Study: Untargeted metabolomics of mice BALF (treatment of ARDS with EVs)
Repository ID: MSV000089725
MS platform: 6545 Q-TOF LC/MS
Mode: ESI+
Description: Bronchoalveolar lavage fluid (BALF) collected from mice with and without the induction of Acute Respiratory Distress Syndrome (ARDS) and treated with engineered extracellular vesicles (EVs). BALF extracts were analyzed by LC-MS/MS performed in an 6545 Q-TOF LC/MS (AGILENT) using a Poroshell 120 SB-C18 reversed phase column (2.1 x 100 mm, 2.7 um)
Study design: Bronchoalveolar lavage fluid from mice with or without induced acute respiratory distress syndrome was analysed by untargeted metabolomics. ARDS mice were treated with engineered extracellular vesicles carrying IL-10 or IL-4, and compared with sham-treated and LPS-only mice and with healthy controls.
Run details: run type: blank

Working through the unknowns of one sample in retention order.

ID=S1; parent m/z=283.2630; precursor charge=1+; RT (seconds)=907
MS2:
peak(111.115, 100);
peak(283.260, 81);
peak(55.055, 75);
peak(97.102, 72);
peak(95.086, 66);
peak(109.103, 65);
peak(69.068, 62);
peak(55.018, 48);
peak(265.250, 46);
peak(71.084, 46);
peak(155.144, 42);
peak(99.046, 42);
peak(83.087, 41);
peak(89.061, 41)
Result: Neutral losses: H2O to 265.250. Fragments with one fitting formula: 155.144 C10H19O+, 97.102 C7H13+, 95.086 C7H11+, 89.061 C4H9O2+, 83.087 C6H11+, 55.055 C4H7+, 55.018 C3H3O+. Possible markers: 89.061 (polyethylene glycol unit). No formula scored well. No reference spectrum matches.

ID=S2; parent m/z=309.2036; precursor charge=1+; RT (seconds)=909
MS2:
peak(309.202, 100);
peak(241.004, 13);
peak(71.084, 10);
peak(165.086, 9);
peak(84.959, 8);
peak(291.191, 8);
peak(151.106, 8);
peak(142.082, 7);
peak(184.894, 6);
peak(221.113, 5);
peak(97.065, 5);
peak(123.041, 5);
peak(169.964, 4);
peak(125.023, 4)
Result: Neutral losses: H2O to 291.191. No formula scored well. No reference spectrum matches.

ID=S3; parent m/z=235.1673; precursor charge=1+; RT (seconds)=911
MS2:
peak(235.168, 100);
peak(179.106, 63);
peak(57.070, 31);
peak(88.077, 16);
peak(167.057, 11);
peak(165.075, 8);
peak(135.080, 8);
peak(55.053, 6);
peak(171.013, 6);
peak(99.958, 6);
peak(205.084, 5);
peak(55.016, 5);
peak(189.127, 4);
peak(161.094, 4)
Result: Fragments with one fitting formula: 88.077 C4H10NO+, 57.070 C4H9+. No formula scored well. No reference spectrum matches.

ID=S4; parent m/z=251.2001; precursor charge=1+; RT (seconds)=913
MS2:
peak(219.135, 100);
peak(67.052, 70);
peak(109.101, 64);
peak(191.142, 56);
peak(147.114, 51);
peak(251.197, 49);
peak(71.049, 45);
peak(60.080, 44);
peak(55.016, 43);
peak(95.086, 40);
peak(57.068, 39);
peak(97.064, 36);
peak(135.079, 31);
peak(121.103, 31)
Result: Fragments with one fitting formula: 95.086 C7H11+, 60.080 C3H10N+. No formula scored well. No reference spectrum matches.

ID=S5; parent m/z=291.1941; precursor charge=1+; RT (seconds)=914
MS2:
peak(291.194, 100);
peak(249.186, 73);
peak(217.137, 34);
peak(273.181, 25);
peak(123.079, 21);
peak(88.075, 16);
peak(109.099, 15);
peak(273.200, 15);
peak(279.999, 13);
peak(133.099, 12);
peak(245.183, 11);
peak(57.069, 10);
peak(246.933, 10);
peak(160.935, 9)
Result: Tentative composition C16H28NaO3+. Another ion of the same compound would help confirm this.
Peaks: m/z 57.069 C4H9+ | m/z 123.079 C6H12NaO+ | m/z 249.186 C16H25O2+ (H3NaO lost) | m/z 273.181 C16H26NaO2+ (H2O lost) | m/z 291.194 C16H28NaO3+ (precursor)

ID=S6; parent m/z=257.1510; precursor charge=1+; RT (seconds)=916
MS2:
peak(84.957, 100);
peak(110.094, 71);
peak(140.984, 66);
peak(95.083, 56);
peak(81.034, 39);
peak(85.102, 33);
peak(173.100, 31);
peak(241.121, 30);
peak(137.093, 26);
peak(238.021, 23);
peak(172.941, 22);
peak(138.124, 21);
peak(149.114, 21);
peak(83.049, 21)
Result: The ion is C15H22NaO2+. Another ion of the same compound would help confirm this. Much of the strong signal is not assigned to this ion.

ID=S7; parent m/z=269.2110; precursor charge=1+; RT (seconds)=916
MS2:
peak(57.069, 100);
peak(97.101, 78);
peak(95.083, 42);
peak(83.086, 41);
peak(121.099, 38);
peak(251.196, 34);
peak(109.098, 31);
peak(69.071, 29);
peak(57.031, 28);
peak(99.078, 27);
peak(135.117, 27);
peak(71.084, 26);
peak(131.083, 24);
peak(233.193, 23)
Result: Tentative composition C16H29O3+.

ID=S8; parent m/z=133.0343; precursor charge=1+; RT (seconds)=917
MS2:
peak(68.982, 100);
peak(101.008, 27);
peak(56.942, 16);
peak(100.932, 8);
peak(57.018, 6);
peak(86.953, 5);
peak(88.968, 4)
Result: Likely magnesium adduct ion: MgC3H9O4+.

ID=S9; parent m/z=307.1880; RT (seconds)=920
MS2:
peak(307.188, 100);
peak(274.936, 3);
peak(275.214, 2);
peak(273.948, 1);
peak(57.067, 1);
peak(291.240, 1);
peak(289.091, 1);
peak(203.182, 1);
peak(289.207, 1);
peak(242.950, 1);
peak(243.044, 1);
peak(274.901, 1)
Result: The ion is C16H28NaO4+. Another ion of the same compound would help confirm this.

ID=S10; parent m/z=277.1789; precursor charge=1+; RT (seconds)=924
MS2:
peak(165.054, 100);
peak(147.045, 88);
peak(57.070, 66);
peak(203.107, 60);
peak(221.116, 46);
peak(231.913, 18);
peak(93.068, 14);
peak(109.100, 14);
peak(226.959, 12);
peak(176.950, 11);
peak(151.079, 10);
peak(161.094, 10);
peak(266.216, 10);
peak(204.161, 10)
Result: [M+H]+ of C17H24O3; best candidate, uncertain: 3,5-Di-tert-butyl-4-hydroxycinnamic acid, (E)-, CC(C)(C)c1cc(C=CC(=O)O)cc(C(C)(C)C)c1O. Class: Cinnamic acids and derivatives.
Peaks: m/z 57.070 C4H9+ | m/z 109.100 C8H13+ | m/z 147.045 C9H7O2+ | m/z 165.054 C9H9O3+ | m/z 203.107 C13H15O2+ (C4H10O lost) | m/z 221.116 C13H17O3+ (C4H8 lost)
Possible structures for C17H24O3 [M+H]+ (probability): 3,5-Di-tert-butyl-4-hydroxycinnamic acid, (E)-, CC(C)(C)c1cc(C=CC(=O)O)cc(C(C)(C)C)c1O: 0.67 | 6,8-ditert-butyl-2-hydroxy-2,3-dihydrochromen-4-one, CC(C)(C)c1cc2c(c(C(C)(C)C)c1)OC(O)CC2=O: 0.04 | other: 0.29

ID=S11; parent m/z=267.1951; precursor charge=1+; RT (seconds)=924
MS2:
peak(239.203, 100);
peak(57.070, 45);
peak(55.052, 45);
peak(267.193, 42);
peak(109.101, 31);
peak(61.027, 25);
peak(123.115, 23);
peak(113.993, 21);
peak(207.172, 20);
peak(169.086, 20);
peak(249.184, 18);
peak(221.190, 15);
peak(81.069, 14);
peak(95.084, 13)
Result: Tentative composition C16H27O3+.
Peaks: m/z 57.070 C4H9+ | m/z 61.027 C2H5O2+ | m/z 109.101 C8H13+ | m/z 169.086 C9H13O3+ (C7H14 lost) | m/z 221.190 C15H25O+ (CH2O2 lost) | m/z 239.203 C15H27O2+ (CO lost) | m/z 249.184 C16H25O2+ (H2O lost) | m/z 267.193 C16H27O3+ (precursor)

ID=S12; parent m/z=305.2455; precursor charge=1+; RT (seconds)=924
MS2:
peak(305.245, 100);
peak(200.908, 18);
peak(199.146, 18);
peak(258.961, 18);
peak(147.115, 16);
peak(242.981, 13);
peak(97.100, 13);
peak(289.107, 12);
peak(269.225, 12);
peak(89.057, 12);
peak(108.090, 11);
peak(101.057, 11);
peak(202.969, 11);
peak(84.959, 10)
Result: Tentative composition C18H34NaO2+. Another ion of the same compound would help confirm this.

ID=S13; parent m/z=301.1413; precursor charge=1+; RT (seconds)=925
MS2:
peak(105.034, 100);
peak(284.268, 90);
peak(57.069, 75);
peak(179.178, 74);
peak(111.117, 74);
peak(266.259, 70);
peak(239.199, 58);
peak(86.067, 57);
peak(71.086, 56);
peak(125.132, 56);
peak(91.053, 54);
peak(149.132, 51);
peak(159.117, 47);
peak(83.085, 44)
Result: Tentative composition C16H22NaO4+. Much of the strong signal is not assigned to this ion.

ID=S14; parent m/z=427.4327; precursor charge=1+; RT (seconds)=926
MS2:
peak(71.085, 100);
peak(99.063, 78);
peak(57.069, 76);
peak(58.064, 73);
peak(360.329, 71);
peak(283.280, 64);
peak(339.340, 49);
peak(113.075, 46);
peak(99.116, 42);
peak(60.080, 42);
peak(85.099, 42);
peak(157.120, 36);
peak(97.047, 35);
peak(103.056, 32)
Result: Fragments with one fitting formula: 99.116 C7H15+, 71.085 C5H11+, 60.080 C3H10N+, 58.064 C3H8N+, 57.069 C4H9+. No formula scored well. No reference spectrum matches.

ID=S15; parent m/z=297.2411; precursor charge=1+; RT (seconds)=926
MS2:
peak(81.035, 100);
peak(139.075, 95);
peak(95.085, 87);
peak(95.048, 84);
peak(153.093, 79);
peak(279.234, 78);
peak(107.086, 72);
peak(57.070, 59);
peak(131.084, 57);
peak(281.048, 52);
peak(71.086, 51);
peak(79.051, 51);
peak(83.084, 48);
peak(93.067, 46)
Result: Tentative formulas, best first: C18H33O3+, score 0.71. Assuming C18H33O3+: fragments: 279.234 C18H31O2+, 139.075 C8H11O2+, 107.086 C8H11+, 95.085 C7H11+, 81.035 C5H5O+, 71.086 C5H11+, 57.070 C4H9+. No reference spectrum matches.

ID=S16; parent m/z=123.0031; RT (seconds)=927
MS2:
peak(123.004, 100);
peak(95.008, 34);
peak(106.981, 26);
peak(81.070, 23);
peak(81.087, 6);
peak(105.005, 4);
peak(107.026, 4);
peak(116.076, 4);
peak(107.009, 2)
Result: Neutral losses: CO to 95.008. No formula scored well. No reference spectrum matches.

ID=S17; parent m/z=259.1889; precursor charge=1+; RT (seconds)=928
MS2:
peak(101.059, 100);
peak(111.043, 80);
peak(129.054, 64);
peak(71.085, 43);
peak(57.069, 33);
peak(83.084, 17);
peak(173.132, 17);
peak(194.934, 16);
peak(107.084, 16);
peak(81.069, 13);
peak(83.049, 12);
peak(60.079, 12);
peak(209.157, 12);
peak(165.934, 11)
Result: Fragments with one fitting formula: 71.085 C5H11+, 57.069 C4H9+. No formula scored well. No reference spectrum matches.

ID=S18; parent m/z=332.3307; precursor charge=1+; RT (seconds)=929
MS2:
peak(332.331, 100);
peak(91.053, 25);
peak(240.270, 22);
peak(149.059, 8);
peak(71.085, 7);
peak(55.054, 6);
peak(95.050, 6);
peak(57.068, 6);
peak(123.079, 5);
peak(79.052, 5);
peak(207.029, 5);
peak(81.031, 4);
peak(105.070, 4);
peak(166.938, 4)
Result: Tentative composition C23H42N+.

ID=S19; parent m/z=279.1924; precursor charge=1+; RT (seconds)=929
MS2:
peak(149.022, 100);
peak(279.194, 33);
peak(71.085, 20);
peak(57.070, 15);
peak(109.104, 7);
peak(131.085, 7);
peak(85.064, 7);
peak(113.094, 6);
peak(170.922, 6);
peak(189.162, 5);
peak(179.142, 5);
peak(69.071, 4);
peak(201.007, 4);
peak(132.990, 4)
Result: Fragments with one fitting formula: 71.085 C5H11+, 57.070 C4H9+. No formula scored well. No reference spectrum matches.

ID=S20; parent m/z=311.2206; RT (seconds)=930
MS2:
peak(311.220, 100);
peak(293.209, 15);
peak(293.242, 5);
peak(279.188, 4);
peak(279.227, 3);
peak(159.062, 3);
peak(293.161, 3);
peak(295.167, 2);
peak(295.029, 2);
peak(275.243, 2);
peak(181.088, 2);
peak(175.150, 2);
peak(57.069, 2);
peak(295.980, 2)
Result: Neutral losses: H2O to 293.209, HCl to 275.243. Fragments with one fitting formula: 57.069 C4H9+. No formula scored well. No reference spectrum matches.

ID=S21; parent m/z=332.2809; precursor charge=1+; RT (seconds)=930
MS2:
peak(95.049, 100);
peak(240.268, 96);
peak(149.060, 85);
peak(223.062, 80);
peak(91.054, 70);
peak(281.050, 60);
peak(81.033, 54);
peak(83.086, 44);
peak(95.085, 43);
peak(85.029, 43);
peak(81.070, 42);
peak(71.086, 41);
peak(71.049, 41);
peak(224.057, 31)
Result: Tentative composition C18H38NO4+.
Peaks: m/z 71.049 C4H7O+ | m/z 71.086 C5H11+ | m/z 81.033 C5H5O+ | m/z 81.070 C6H9+ | m/z 83.086 C6H11+ | m/z 85.029 C4H5O2+ | m/z 91.054 C7H7+ | m/z 95.049 C6H7O+ | m/z 95.085 C7H11+ | m/z 240.268 C16H34N+ (C2H4O4 lost)

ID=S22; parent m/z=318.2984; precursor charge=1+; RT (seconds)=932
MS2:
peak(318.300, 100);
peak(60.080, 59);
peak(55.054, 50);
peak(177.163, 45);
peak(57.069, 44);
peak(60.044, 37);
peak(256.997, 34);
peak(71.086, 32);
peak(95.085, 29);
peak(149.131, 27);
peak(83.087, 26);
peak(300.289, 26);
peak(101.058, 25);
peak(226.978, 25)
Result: Fragments with one fitting formula: 83.087 C6H11+, 71.086 C5H11+, 60.080 C3H10N+, 60.044 C2H6NO+, 57.069 C4H9+, 55.054 C4H7+. No formula scored well. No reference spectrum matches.

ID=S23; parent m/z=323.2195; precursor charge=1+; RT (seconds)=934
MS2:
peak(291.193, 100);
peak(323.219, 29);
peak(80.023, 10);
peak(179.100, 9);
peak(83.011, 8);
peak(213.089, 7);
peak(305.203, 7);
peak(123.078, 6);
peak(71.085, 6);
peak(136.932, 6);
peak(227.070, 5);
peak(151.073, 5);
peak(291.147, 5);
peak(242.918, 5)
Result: Neutral losses: CH4O to 291.193. Fragments with one fitting formula: 71.085 C5H11+. No formula scored well. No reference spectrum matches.

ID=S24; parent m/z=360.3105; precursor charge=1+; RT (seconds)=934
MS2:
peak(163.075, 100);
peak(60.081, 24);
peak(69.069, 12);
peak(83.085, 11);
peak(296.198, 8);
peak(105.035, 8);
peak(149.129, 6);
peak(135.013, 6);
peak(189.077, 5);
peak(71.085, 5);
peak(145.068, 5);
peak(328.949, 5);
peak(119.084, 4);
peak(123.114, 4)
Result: Fragments with one fitting formula: 83.085 C6H11+, 71.085 C5H11+, 60.081 C3H10N+. Tentative formulas, best first: C20H42NO4+, score 0.42. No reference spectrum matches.

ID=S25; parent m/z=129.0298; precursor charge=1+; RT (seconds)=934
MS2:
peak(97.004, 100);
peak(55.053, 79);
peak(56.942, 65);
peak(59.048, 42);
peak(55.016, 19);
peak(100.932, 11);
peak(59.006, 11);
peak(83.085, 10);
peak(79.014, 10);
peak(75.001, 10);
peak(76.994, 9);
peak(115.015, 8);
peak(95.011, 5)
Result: Ion C4H5N2O3+, likely [M+H]+ of C4H4N2O3; structure open. Much of the strong signal is not assigned to this ion.

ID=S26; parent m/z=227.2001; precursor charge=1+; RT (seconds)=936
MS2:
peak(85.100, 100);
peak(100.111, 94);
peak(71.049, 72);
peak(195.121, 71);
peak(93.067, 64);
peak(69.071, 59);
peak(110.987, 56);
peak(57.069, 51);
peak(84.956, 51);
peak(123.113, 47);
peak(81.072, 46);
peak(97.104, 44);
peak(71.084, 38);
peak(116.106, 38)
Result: Tentative composition C14H27O2+. Much of the strong signal is not assigned to this ion.

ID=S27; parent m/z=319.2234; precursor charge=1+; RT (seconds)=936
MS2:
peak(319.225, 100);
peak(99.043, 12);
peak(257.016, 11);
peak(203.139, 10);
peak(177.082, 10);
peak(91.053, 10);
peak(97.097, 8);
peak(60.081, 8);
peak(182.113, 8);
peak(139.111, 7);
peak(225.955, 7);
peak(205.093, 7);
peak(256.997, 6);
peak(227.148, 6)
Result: Fragments with one fitting formula: 60.081 C3H10N+. No formula scored well. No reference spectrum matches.

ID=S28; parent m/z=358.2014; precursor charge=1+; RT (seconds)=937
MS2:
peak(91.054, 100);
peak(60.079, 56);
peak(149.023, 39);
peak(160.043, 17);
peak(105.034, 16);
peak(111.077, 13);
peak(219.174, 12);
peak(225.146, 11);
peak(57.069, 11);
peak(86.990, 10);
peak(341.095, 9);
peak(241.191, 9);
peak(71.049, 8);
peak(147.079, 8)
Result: Tentative composition C21H28NO4+.
Peaks: m/z 57.069 C4H9+ | m/z 71.049 C4H7O+ | m/z 91.054 C7H7+ | m/z 105.034 C7H5O+ | m/z 149.023 C8H5O3+ | m/z 219.174 C15H23O+

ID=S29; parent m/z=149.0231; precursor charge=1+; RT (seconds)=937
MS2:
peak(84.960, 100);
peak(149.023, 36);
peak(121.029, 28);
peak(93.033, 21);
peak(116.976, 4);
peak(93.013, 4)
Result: Tentative composition C8H5O3+. Much of the strong signal is not assigned to this ion.
